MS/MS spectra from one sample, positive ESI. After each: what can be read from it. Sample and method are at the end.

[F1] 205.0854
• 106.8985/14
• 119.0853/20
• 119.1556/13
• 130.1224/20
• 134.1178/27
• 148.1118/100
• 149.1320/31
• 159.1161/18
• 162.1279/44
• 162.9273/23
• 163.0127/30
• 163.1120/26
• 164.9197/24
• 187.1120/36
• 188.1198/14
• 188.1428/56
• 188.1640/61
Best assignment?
Neutral losses: C3H2O3 to 119.0853. Small ions: 130.1224 C7H16NO+, 119.0853 C9H11+. Eluted at 45.9 min.

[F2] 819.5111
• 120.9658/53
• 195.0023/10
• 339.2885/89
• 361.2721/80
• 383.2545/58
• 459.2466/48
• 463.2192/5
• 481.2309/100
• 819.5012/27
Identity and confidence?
C44H77NaO10P+; most likely C44H77O10P as [M+Na]+. No structure assigned. (p = 0.73). Eluted at 47.3 min.
Peak formulas, by exact mass: 195.0023: C3H9NaO6P+ | 339.2885: C21H39O3+ | 459.2466: C21H41NaO7P+ | 463.2192: C23H37NaO6P+ | 481.2309: C23H39NaO7P+

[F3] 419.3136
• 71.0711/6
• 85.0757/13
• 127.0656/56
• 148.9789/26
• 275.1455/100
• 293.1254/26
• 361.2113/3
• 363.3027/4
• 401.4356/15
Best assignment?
Composition C26H43O4+; not identified further. This scan alone may not settle the call. Much of the strong signal is not assigned to this ion. Eluted at 46.5 min.

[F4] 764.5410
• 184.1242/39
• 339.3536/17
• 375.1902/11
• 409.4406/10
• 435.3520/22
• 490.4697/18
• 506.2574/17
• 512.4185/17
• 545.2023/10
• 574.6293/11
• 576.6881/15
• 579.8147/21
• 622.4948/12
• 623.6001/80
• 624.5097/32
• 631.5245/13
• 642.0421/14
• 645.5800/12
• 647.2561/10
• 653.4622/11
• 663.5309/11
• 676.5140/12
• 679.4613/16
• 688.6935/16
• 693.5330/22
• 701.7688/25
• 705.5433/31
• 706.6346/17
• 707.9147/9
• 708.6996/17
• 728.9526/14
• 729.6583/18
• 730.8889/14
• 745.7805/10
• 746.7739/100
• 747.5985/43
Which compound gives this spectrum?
Tentative composition C40H79NO10P+. Much of the strong signal is not assigned to this ion. Eluted at 45.8 min.

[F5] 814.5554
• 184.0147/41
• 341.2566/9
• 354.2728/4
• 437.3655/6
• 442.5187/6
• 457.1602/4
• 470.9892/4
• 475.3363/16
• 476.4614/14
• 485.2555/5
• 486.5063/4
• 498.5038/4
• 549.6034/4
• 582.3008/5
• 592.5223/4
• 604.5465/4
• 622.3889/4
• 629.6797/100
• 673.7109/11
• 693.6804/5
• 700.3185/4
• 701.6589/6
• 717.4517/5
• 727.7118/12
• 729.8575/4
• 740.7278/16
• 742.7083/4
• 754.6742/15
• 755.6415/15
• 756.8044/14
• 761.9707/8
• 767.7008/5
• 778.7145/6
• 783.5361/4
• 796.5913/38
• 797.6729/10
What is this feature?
Tentative composition C44H81NO10P+. This ion alone may not settle the call. Much of the strong signal is not assigned to this ion. Eluted at 47.2 min.

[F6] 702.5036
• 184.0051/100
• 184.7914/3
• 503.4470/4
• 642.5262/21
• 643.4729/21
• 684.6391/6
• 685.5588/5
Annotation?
Tentative composition C38H73NO8P+. This scan alone may not settle the call. Much of the strong signal is not assigned to this ion. Eluted at 47.4 min.

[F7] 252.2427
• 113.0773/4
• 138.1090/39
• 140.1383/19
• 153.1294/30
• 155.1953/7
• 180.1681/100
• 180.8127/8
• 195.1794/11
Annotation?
Composition C15H30N3+; not identified further. This scan alone may not settle the call. Much of the strong signal is not assigned to this ion. Eluted at 46.1 min.

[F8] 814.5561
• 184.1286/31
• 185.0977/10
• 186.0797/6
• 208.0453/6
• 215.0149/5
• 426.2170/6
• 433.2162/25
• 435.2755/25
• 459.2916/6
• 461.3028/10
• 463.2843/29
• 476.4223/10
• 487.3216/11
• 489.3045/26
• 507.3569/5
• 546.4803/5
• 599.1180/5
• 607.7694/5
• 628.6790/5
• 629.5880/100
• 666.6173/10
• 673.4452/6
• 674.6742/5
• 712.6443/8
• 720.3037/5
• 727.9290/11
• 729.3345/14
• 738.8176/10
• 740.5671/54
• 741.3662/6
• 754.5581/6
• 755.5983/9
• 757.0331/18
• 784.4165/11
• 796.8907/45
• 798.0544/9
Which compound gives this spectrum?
Tentative composition C44H81NO10P+. Eluted at 45.4 min.

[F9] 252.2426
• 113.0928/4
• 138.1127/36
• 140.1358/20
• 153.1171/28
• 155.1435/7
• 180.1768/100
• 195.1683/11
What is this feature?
Composition C15H30N3+; not identified further. This scan alone may not settle the call. Much of the strong signal is not assigned to this ion. Eluted at 47.5 min.

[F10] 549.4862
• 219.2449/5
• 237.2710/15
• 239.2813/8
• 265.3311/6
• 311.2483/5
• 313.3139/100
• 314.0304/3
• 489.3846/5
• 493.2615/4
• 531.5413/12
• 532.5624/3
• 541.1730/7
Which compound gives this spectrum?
Composition C35H65O4+; not identified further. This scan alone may not settle the call. Much of the strong signal is not assigned to this ion. Eluted at 47.5 min.

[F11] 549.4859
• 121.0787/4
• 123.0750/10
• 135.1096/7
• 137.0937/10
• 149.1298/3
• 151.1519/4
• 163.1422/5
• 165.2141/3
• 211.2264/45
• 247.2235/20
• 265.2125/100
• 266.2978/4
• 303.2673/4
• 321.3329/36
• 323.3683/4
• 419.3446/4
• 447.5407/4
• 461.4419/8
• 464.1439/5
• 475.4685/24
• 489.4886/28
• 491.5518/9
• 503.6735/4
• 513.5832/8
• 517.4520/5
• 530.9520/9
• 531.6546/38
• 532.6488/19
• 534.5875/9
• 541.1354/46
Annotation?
Composition C35H65O4+; not identified further. This scan alone may not settle the call. Much of the strong signal is not assigned to this ion. Eluted at 45.5 min.

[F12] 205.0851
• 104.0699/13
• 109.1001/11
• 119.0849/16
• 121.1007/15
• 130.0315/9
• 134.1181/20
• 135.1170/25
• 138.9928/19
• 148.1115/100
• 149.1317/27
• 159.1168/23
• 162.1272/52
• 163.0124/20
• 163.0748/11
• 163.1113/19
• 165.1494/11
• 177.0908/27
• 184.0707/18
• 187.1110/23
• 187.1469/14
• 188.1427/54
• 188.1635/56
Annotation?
Tentative composition C12H13O3+. The call may need more than this one scan. Eluted at 47.1 min.

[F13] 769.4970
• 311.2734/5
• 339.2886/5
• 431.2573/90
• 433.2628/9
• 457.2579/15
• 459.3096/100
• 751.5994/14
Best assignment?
Tentative composition C40H75NaO10P+. Eluted at 45.8 min.
Peak formulas, by exact mass: 311.2734: C23H35+ | 339.2886: C21H39O3+ | 431.2573: C22H40O6P+

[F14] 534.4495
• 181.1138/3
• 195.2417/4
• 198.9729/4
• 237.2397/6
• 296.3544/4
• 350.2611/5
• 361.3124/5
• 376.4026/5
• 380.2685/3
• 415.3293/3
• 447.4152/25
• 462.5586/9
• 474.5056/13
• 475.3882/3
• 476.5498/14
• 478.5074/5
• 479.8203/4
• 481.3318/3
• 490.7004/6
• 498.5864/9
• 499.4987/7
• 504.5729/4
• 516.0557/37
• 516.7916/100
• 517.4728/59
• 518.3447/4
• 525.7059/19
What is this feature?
Tentative composition C33H60NO4+. This scan alone may not settle the call. Much of the strong signal is not assigned to this ion. Eluted at 47.4 min.

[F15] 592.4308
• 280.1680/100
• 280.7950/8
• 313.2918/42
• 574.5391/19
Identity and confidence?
Tentative composition C31H63NO7P+. Likely class: Glycerophospholipids. (p = 0.74). Eluted at 46.3 min.

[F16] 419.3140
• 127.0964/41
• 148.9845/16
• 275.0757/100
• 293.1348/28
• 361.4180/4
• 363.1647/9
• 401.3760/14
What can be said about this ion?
Composition C26H43O4+; not identified further. This scan alone may not settle the call. Much of the strong signal is not assigned to this ion. Eluted at 47.6 min.

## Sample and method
Species: Homo sapiens
MS platform: LTQ Orbitrap Velos
Study design: Primary human airway epithelial cells were infected with icMERS-CoV or mock-infected and collected over a time course (0 to 48 h) for lipidomics. The design allows comparison of infected versus mock cells at matched time points.
Sample: time: 48 h; material: primary human airway epithelial cells; extract: MPLEx chloroform/methanol, organic phase; treatment: mock infection; method: lipidomics, positive mode, LTQ Orbitrap Velos, HSS T3 column
Dataset: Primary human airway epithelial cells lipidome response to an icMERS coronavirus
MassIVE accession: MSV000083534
